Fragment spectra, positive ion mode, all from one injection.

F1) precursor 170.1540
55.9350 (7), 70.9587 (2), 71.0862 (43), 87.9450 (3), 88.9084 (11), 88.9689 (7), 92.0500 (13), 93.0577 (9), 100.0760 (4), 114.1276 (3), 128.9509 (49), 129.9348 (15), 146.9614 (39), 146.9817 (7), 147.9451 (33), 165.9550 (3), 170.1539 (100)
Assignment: Tentative composition C10H20NO+. Possibly formed in the source. RT 4.9 min.

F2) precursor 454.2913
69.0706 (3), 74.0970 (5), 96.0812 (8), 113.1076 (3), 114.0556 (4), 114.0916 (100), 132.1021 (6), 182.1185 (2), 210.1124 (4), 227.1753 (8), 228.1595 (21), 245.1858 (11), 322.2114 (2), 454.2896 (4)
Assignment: Tentative composition C23H40N3O6+. Estimated probability 0.78. RT 4.9 min.

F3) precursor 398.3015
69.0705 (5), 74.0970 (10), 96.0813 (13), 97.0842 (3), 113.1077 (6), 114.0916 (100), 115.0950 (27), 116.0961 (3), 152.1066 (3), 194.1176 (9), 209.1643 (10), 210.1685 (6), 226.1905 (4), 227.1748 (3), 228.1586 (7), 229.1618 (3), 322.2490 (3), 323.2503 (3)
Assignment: Ion C21H40N3O4+, likely [M+H]+ of C21H39N3O4; structure open. Estimated probability 0.88. RT 4.9 min.

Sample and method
Source given for the study: environmental samples
MS platform: Q Exactive
Sample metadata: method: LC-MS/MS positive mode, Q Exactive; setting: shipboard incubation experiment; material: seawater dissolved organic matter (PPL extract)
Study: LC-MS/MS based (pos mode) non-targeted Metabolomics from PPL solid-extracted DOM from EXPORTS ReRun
